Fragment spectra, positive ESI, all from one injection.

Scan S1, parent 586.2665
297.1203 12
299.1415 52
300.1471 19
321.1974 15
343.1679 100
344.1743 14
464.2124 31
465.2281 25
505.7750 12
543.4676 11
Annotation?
Ranked ion formulas (unconfirmed): C31H40NO10+ (80% of fragment height). RT 270 s.

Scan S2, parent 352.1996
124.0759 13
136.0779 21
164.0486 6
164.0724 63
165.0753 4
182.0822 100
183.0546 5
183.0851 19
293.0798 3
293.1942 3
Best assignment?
Ranked ion formulas (unconfirmed): C15H30NO8+ (70% of fragment height). RT 203 s.

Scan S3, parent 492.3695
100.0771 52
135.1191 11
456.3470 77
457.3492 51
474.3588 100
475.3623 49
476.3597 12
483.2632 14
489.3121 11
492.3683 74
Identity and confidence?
Mass differences fit H2O to 474.3588, 2 H2O to 456.3470. C29H50NO5+; most likely C29H49NO5 as [M+H]+. No structure assigned. RT 264 s.
Ranked candidates for C29H49NO5 [M+H]+: COC(=O)C(C)CNC(=O)CCC(C)C1CCC2C3C(O)CC4CC(O)CCC4(C)C3CCC12C: 9%; CC(CCC(=O)NCCCCC(=O)O)C1CCC2C3CC(O)C4CC(O)CCC4(C)C3CCC12C (in silico): 5%; CCC(NC(=O)CCC(C)C1CCC2C3C(O)CC4CC(O)CCC4(C)C3CCC12C)C(=O)OC: 4%; CC(CCC(=O)NCCCCC(=O)O)C1CCC2C3CCC4CC(O)CCC4(C)C3CC(O)C12C (in silico): 3%; something else: 79%

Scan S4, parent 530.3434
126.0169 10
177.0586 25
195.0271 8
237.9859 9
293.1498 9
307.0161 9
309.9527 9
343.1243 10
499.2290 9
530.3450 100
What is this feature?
Tentative composition C29H49NNaO6+. This ion alone may not settle the call. RT 261 s.

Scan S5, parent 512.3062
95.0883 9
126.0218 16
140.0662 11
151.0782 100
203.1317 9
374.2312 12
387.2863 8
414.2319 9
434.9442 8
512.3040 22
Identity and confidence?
Tentative composition C27H46NO6S+. RT 321 s.

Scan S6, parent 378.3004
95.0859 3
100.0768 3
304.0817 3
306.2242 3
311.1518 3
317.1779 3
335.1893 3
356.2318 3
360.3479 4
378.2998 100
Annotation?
The ion is C21H41NNaO3+. This ion alone may not settle the call. RT 410 s.

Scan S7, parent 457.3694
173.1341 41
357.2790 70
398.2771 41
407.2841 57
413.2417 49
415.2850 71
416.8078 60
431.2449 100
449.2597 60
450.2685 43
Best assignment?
The ion is C30H49O3+. A better scan would help confirm this. Much of the strong signal is not assigned to this ion. RT 311 s.

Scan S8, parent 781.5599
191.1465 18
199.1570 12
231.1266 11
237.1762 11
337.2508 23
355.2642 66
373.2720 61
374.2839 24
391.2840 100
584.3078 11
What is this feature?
Tentative composition C48H77O8+. RT 295 s.

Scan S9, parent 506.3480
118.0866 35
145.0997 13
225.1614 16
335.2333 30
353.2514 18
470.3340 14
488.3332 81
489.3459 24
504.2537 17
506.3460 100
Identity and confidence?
Fragments: 470.3340 C29H44NO4+, 118.0866 C5H12NO2+. Tentative composition C29H48NO6+. RT 243 s.

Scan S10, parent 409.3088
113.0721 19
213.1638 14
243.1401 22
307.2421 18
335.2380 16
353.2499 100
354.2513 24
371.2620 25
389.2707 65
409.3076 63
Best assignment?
Mass differences fit C4H8 to 353.2499. Low-mass fragments fit 113.0721 C5H9N2O+. RT 258 s.

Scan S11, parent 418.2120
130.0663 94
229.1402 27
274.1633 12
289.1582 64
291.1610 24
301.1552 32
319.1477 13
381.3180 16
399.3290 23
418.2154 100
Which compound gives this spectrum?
C25H28N3O3+; most likely C25H27N3O3 as [M+H]+. No structure assigned. A better scan would help confirm this. RT 286 s.
Ranked candidates for C25H27N3O3 [M+H]+: OC1CCC(Cc2cc(-c3ccccc3)on2)OC1CNCc1c[nH]c2ccccc12: 28%; something else: 72%

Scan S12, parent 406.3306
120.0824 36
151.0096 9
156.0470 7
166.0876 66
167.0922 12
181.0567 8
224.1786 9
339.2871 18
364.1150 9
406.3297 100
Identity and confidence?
Tentative composition C25H44NO3+. A better scan would help confirm this. RT 445 s.
Ranked candidates for C25H43NO3 [M+H]+: Minaxolone, CCOC1CC2(C)C(CCC3C4CCC(C(C)=O)C4(C)CC(N(C)C)C32)CC1O: 18%; 2-(2-hydroxyhexadecylamino)-3-phenylpropanoic acid, CCCCCCCCCCCCCCC(O)CNC(Cc1ccccc1)C(=O)O: 3%; something else: 79%

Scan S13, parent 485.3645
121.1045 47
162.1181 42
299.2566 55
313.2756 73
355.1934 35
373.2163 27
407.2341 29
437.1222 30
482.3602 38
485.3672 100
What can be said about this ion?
Tentative composition C31H49O4+. Much of the strong signal is not assigned to this ion. RT 393 s.

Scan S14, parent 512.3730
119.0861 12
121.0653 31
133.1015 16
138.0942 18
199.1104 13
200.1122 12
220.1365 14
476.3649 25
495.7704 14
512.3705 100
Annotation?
Not annotated. RT 287 s.

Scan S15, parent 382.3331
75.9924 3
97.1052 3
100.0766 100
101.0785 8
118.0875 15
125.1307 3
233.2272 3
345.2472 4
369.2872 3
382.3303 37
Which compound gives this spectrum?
Tentative composition C23H44NO3+. A better scan would help confirm this. RT 416 s.

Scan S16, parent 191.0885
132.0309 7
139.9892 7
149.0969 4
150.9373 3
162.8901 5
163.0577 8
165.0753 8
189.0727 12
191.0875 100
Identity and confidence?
Mass differences fit C2H4 to 163.0577. Ranked ion formulas (unconfirmed): C12H15S+ (45% of fragment height). RT 339 s.

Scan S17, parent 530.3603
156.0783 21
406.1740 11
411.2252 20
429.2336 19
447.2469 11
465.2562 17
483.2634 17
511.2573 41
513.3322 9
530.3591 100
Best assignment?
Mass differences fit NH3 to 513.3322. RT 222 s.

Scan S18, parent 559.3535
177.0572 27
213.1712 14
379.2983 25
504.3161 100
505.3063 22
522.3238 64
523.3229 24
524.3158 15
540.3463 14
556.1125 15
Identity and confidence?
Mass differences fit H2O + NH3 to 524.3158. RT 261 s.

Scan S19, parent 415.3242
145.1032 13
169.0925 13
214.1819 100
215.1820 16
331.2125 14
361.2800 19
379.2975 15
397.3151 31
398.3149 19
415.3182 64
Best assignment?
Mass differences fit H2O to 397.3151. Main product ions: 397.3151 C27H41O2+, 361.2800 C23H37O3+. Tentative composition C27H43O3+. RT 257 s.

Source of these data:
Source: Homo sapiens
Instrument: impact
This injection: material: feces; time: day 24; method: C18 reverse phase, ESI positive, Maxis Impact HD; extract: ethanol-water (9:1); clinical group: healthy
Title: Malawi Legume Study
